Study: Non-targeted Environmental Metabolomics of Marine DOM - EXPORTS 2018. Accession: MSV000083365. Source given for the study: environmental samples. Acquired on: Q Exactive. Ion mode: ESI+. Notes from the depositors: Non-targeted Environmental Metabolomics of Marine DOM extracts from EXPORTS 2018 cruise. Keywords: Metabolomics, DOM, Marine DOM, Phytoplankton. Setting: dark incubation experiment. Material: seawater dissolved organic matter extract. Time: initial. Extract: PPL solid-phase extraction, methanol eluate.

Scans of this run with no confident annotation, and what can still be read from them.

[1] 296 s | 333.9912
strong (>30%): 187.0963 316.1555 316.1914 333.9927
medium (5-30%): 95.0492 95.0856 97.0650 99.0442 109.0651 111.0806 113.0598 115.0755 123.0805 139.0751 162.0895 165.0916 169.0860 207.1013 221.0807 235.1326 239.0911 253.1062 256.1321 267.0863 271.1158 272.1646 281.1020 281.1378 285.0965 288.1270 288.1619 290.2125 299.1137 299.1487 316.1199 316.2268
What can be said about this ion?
Small ions: 115.0755 C6H11O2+, 113.0598 C6H9O2+, 111.0806 C7H11O+, 109.0651 C7H9O+, 99.0442 C5H7O2+, 97.0650 C6H9O+, 95.0856 C7H11+, 95.0492 C6H7O+.

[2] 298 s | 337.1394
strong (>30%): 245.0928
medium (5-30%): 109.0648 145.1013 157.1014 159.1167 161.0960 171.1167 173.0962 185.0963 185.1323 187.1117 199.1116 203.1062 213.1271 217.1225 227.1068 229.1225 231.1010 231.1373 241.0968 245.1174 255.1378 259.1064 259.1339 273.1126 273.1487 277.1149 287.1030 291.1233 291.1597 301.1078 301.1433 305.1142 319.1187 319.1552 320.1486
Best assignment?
Mass differences fit CH4O to 305.1142. Small ions: 171.1167 C13H15+, 159.1167 C12H15+, 157.1014 C12H13+, 145.1013 C11H13+, 109.0648 C7H9O+. Ranked ion formulas (unconfirmed): C16H21N2O6+, score 0.37.

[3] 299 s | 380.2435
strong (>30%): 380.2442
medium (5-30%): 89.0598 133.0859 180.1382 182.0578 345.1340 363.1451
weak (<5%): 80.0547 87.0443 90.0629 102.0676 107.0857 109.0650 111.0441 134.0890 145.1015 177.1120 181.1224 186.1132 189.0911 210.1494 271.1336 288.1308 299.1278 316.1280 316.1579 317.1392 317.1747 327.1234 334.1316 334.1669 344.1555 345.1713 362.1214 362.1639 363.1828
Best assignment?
Likely formula C21H33NO5 ([M+H]+, ion C21H34NO5+).
Peaks:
  87.0443: C4H7O2+
  107.0857: C8H11+
  109.0650: C7H9O+
  111.0441: C6H7O2+
  145.1015: C11H13+
  180.1382: C11H18NO+
  181.1224: C11H17O2+
  182.0578: C9H10O4+•
  186.1132: C9H16NO3+
  189.0911: C12H13O2+
  210.1494: C12H20NO2+
  317.1747: C19H25O4+ (loss of C2H9NO)
  380.2442: precursor
